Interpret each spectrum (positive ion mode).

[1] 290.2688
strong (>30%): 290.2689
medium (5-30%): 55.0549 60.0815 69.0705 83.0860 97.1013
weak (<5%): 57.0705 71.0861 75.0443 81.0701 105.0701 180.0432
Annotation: Ion C16H36NO3+, likely [M]+ of C16H36NO3; structure open. Retention time: 5.9 min.
Chance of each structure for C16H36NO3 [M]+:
C[N+](C)(C)CCCCCCCCCCOCC(O)CO (in silico) 15%
C[N+](C)(C)CC(O)COCCCCCCCCCCO (in silico) 8%
other 77%

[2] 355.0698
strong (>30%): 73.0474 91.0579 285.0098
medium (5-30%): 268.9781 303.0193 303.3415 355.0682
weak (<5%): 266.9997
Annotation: Likely siloxane background ion. Retention time: 5.9 min.

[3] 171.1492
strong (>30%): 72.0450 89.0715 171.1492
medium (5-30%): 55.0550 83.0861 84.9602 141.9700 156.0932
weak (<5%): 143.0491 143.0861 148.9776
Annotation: Ion C9H19N2O+, likely [M+H]+ of C9H18N2O; structure open. Retention time: 5.9 min.
Chance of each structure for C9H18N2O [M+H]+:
3-Cyclohexyl-1,1-dimethylurea, CN(C)C(=O)NC1CCCCC1 23%
other 77%

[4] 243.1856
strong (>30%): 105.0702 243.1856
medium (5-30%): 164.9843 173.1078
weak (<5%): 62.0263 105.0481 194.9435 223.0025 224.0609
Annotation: Ion C16H23N2+, likely [M+H]+ of C16H22N2; structure open. Retention time: 6.0 min.

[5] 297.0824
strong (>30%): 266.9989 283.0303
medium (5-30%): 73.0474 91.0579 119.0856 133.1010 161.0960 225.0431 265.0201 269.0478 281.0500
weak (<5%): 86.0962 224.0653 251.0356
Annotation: Reads as iron adduct ion (FeC10H25O4S+). Retention time: 5.8 min.

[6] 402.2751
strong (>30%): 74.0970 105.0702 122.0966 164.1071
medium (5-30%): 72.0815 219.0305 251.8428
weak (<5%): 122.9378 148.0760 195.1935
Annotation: Small ions: 164.1071 C10H14NO+, 122.0966 C8H12N+, 105.0702 C8H9+, 74.0970 C4H12N+. Tentative formulas, best first: C23H36N3O3+ (73% of fragment height). The first would be C23H35N3O3 as [M+H]+. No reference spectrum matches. Retention time: 5.9 min.

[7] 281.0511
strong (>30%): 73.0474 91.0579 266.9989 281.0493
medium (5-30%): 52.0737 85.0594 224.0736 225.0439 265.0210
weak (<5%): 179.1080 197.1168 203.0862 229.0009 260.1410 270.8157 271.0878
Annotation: Likely siloxane background ion. Retention time: 5.9 min.

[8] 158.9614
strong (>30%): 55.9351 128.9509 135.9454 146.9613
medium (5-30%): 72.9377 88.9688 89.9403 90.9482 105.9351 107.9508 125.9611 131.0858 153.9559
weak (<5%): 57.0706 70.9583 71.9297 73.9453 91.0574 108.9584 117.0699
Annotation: Likely inorganic or metal-containing ion. Retention time: 6.0 min.

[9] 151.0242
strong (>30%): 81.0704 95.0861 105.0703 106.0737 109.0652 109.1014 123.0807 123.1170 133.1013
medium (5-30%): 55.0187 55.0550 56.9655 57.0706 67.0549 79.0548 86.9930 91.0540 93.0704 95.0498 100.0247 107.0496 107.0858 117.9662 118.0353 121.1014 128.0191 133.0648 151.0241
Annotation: No formula scored well. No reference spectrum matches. Retention time: 5.9 min.

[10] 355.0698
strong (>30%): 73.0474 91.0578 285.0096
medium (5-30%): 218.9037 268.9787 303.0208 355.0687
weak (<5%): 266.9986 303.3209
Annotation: Likely siloxane background ion. Retention time: 5.8 min.

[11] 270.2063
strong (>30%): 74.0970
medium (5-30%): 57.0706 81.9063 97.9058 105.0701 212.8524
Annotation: Ion C15H28NO3+, likely [M+H]+ of C15H27NO3; structure open. Retention time: 5.9 min.

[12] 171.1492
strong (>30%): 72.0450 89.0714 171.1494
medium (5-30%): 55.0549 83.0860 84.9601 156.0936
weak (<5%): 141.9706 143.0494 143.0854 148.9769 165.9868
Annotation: Ion C9H19N2O+, likely [M+H]+ of C9H18N2O; structure open. Retention time: 6.0 min.
Chance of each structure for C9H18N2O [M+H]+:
3-Cyclohexyl-1,1-dimethylurea, CN(C)C(=O)NC1CCCCC1 23%
other 77%

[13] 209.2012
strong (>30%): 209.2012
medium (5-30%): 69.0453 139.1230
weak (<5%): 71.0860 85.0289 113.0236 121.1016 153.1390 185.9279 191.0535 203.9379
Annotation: Ion C13H25N2+, likely [M]+ of C13H25N2; structure open. Retention time: 5.9 min.
Chance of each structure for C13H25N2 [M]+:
1,3-dipentylimidazol-1-ium, CCCCCn1cc[n+](CCCCC)c1 45%
1,3-bis(3-methylbutyl)imidazol-1-ium, CC(C)CCn1cc[n+](CCC(C)C)c1 4%
other 51%

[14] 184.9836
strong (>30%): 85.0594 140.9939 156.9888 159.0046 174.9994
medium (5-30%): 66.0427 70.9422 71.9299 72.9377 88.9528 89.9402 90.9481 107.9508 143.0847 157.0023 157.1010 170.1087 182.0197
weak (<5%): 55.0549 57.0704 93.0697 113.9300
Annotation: Neutral losses: CO to 156.9888, CO2 to 140.9939. No formula scored well. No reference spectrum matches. Retention time: 5.9 min.

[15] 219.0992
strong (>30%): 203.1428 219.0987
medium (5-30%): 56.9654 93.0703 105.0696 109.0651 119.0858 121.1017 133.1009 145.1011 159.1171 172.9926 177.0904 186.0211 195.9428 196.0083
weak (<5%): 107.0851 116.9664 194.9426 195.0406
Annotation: Neutral losses: C2H2O to 177.0904. Composition C11H16NaO3+; not identified further. This ion alone may not settle the call. Retention time: 5.8 min.

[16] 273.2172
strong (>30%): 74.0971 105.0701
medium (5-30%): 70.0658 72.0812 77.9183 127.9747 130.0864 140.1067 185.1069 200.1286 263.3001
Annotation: Small ions: 130.0864 C6H12NO2+, 74.0971 C4H12N+, 72.0812 C4H10N+, 70.0658 C4H8N+. Commonly read as 70.0658 (proline immonium), though other structures fit. Tentative formulas, best first: C14H29N2O3+ (67% of fragment height). The first would be C14H28N2O3 as [M+H]+. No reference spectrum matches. Retention time: 5.9 min.

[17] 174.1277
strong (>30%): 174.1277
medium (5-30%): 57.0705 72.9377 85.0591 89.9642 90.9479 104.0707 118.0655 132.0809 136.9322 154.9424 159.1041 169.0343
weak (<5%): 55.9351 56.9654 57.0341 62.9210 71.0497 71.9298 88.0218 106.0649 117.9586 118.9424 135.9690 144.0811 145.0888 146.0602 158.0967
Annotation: Neutral losses: C3H6 to 132.0809, C4H8 to 118.0655. Tentatively 2,2,4-Trimethyl-1,2-dihydroquinoline, CC1=CC(C)(C)Nc2ccccc21 (C12H15N, [M+H]+). Retention time: 5.9 min.

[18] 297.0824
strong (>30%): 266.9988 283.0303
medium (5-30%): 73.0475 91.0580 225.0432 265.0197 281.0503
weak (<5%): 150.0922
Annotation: Reads as iron adduct ion (FeC10H25O4S+). Retention time: 5.9 min.

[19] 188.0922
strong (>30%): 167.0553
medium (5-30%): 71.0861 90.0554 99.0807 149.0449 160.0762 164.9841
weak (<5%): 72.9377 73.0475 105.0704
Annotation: Likely siloxane background ion. Retention time: 5.9 min.

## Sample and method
Organism: Rivularia sp.
Mass spectrometer: Q Exactive HF
Study design: Method validation of native metabolomics, where chymotrypsin is infused post-column to detect protein-small molecule binding. Runs include a cyanobacterial crude extract, blanks, QC and standards or purified compounds tested for binding.
Material: cyanobacterial biofilm crude extract
Title: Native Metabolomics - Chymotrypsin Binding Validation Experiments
Keywords: Native Metabolomics, Protease Binder, Protein-Metabolite Interaction
Accession: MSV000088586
